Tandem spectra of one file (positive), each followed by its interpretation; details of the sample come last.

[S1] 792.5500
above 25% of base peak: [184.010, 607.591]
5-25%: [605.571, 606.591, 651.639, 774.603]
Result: Ion formula probably C45H79NO8P+. This scan alone may not settle the call. It comes off at 34.4 min.

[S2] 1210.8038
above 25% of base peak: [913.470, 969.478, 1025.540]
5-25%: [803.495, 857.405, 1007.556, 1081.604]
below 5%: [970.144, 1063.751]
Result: Ion formula probably C61H109N11NaO12+. This scan alone may not settle the call. Some main peaks are unassigned, so the spectrum may be mixed. It comes off at 34.5 min.

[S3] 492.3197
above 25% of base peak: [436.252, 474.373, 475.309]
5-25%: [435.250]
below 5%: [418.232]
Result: Ion formula probably C28H47NO4P+. Another ion of the same compound would help confirm this. Some main peaks are unassigned, so the spectrum may be mixed. It comes off at 34.6 min.

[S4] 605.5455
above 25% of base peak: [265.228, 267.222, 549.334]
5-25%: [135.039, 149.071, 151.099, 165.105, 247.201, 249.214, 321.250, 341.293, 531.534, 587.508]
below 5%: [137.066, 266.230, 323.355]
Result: Ion formula probably C39H73O4+. This scan alone may not settle the call. It comes off at 34.6 min.

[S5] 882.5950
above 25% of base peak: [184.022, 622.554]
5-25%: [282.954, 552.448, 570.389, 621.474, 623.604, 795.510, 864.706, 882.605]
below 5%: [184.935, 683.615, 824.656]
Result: Tentatively the lipid PC 44:10 (C52H84NO8P, [M+H]+). It comes off at 34.8 min.
Annotated peaks: m/z 184.022 C7H6NO5+; m/z 552.448 C33H63NO3P+; m/z 622.554 C42H72NO2+; m/z 795.510 C47H74NO7P+•; m/z 882.605 precursor

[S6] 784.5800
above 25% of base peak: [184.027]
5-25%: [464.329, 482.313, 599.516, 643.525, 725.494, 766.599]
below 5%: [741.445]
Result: Ion formula probably C44H83NO8P+. This scan alone may not settle the call. It comes off at 34.9 min.
Annotated peaks: m/z 184.027 C8H9O3P+•; m/z 599.516 C43H67O+; m/z 643.525 C41H71O5+

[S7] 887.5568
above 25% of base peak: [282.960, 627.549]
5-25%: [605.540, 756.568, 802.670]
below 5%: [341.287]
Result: Tentatively the lipid PI 38:4 (C47H83O13P, [M+H]+). This scan alone may not settle the call. It comes off at 35.0 min.

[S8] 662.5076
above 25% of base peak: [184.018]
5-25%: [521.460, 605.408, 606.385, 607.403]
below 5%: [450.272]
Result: Ion formula probably C36H73NO7P+. This scan alone may not settle the call. It comes off at 35.0 min.

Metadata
Sample origin: Homo sapiens
Acquired on: LTQ Orbitrap Velos
Preparation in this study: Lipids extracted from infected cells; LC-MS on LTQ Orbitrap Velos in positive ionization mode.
Time: 0 h post-infection
Material: cells
Method: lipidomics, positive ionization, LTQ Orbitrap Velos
Strain: 2B4
Treatment: mock infection
Dose: MOI 5
Study: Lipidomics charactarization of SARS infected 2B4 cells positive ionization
